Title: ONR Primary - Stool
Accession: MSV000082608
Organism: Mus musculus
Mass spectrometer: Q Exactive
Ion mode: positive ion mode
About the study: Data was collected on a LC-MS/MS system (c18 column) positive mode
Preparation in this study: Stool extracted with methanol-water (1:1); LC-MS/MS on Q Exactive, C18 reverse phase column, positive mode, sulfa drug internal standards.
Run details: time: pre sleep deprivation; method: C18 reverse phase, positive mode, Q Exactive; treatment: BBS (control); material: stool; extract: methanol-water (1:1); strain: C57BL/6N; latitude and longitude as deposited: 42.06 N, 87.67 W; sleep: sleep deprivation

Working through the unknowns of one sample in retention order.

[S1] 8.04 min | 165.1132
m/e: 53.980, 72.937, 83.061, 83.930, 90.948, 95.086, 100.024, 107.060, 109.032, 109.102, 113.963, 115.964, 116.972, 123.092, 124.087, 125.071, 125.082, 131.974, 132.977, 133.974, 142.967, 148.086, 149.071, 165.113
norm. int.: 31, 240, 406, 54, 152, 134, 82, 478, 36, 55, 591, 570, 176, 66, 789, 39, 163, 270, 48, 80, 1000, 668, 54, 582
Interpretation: Tentative composition C8H13N4+.

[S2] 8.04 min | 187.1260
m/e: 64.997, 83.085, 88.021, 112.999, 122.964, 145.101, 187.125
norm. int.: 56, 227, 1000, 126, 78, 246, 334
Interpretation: Tentatively 3-cyclohexyl-1,1-dimethylthiourea, CN(C)C(=S)NC1CCCCC1 (C9H18N2S, [M+H]+). A better scan would help confirm this. Confidence 0.50.
Chance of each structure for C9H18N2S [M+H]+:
- 50% 3-cyclohexyl-1,1-dimethylthiourea, CN(C)C(=S)NC1CCCCC1
- 50% none of these
Peak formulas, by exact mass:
- 187.125 = precursor
- 88.021 = C3H6NS+ (loss of C6H13N)
- 83.085 = C6H11+

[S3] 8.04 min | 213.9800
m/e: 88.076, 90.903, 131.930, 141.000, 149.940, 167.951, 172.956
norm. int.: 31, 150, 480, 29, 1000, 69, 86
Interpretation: Reads as inorganic or metal-containing ion. Confidence 0.80.

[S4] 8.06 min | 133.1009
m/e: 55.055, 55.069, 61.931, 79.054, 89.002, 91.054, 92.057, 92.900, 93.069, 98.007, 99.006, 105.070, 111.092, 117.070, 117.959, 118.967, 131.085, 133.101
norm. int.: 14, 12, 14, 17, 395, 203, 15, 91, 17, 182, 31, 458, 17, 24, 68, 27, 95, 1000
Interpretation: The ion is C10H13+.

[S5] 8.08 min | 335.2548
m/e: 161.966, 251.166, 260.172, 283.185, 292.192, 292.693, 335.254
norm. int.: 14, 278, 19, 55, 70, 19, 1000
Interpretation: Tentative composition C17H31N6O+. A better scan would help confirm this.

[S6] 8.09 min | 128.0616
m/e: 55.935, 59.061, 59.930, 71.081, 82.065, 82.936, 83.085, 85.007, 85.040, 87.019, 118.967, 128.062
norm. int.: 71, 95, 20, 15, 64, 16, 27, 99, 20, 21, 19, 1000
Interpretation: No confident match or formula.

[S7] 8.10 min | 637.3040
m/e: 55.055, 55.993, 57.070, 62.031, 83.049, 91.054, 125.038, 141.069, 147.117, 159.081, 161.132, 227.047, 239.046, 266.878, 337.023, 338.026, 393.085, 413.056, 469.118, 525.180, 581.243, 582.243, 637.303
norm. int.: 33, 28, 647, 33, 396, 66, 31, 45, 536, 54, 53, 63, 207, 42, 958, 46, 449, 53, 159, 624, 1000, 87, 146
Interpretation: Tentatively CC(C)(C)c1ccc(OP2(=O)OCC3(CO2)COP(=O)(Oc2ccc(C(C)(C)C)cc2C(C)(C)C)OC3)c(C(C)(C)C)c1 (C33H50O8P2, [M+H]+). Class: Organic phosphoric acids and derivatives. Confidence 0.64.
Chance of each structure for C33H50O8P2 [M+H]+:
- 64% CC(C)(C)c1ccc(OP2(=O)OCC3(CO2)COP(=O)(Oc2ccc(C(C)(C)C)cc2C(C)(C)C)OC3)c(C(C)(C)C)c1
- 36% none of these
Peak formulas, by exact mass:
- 637.303 = precursor
- 581.243 = C29H43O8P2+ (loss of C4H8)
- 525.180 = C25H35O8P2+
- 469.118 = C21H27O8P2+
- 393.085 = C15H23O8P2+
- 337.023 = C11H15O8P2+
- 239.046 = C11H12O4P+
- 227.047 = C10H12O4P+
- 161.132 = C12H17+
- 159.081 = C11H11O+
- 147.117 = C11H15+
- 141.069 = C11H9+
- 91.054 = C7H7+
- 83.049 = C5H7O+
- 57.070 = C4H9+

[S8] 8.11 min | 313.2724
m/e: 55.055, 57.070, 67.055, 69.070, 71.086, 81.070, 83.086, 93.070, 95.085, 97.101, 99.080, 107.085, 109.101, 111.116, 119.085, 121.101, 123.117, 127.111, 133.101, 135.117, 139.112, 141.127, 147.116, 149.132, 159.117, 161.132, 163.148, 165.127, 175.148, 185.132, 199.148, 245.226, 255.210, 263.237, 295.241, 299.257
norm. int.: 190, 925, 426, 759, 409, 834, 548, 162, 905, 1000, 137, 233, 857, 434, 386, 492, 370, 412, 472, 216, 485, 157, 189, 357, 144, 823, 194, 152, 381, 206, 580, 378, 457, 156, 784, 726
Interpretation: Likely the lipid FA 18:1;O methyl ester (C19H36O3, [M+H]+). Confidence 0.82.
Peak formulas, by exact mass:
- 299.257 = C18H35O3+ (loss of CH2)
- 263.237 = C18H31O+ (loss of CH6O2)
- 245.226 = C18H29+ (loss of CH8O3)
- 165.127 = C11H17O+
- 163.148 = C12H19+
- 161.132 = C12H17+
- 159.117 = C12H15+
- 149.132 = C11H17+
- 147.116 = C11H15+
- 141.127 = C9H17O+
- 139.112 = C9H15O+
- 135.117 = C10H15+
- 133.101 = C10H13+
- 127.111 = C8H15O+
- 123.117 = C9H15+
- 121.101 = C9H13+
- 119.085 = C9H11+
- 111.116 = C8H15+
- 109.101 = C8H13+
- 107.085 = C8H11+
- 99.080 = C6H11O+
- 97.101 = C7H13+
- 95.085 = C7H11+
- 93.070 = C7H9+
- 83.086 = C6H11+
- 81.070 = C6H9+
- 71.086 = C5H11+
- 69.070 = C5H9+
- 67.055 = C5H7+
- 57.070 = C4H9+
- 55.055 = C4H7+

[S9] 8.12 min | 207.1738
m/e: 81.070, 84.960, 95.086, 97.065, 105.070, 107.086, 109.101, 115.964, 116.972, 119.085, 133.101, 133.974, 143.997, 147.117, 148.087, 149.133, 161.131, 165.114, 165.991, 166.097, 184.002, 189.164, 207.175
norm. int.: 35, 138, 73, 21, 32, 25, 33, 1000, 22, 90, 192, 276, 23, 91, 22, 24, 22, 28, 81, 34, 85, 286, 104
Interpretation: Likely formula C14H22O ([M+H]+, ion C14H23O+). Some main peaks are unassigned, so the spectrum may be mixed.

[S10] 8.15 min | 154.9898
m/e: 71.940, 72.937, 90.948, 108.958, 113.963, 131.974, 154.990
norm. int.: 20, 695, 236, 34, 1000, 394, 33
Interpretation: Reads as inorganic or metal-containing ion. Confidence 0.80.

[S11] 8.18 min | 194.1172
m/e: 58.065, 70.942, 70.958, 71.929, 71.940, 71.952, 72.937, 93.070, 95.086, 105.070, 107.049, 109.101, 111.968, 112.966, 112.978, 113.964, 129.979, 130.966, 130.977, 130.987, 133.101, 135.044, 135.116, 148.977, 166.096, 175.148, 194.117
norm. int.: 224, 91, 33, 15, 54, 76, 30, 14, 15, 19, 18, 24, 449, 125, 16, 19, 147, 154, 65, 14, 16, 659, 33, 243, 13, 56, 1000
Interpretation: Tentatively (4-carboxyphenyl)methyl-trimethylazanium, C[N+](C)(C)Cc1ccc(C(=O)O)cc1 (C11H16NO2, [M]+).

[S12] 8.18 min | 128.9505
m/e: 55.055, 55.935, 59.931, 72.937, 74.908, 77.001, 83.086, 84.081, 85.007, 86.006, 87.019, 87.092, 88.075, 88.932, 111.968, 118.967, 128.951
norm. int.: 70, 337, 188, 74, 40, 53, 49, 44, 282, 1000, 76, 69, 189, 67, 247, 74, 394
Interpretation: Reads as inorganic or metal-containing ion. A better scan would help confirm this. Confidence 0.78.

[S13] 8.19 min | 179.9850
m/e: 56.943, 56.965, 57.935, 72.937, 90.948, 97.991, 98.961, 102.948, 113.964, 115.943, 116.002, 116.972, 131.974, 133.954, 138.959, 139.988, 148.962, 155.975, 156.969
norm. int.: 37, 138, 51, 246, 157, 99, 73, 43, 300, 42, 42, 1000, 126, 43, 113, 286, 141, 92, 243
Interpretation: Probably not a sample metabolite as such: iron adduct ion, FeC5H6N3O+. Confidence 0.97.

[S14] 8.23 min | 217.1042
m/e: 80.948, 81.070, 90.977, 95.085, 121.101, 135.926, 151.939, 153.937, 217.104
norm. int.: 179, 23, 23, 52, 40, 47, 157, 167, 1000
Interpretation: Reads as inorganic or metal-containing ion. Confidence 0.80.

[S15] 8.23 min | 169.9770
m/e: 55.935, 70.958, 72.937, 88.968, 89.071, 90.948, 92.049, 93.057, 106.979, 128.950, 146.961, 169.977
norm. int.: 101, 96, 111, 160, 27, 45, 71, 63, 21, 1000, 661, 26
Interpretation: Reads as inorganic or metal-containing ion. Confidence 0.80.

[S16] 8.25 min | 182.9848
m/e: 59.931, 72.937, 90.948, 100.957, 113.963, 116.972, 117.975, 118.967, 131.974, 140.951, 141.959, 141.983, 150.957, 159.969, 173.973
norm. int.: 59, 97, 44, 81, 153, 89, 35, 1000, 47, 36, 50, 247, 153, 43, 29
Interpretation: Reads as inorganic or metal-containing ion. Confidence 0.80.
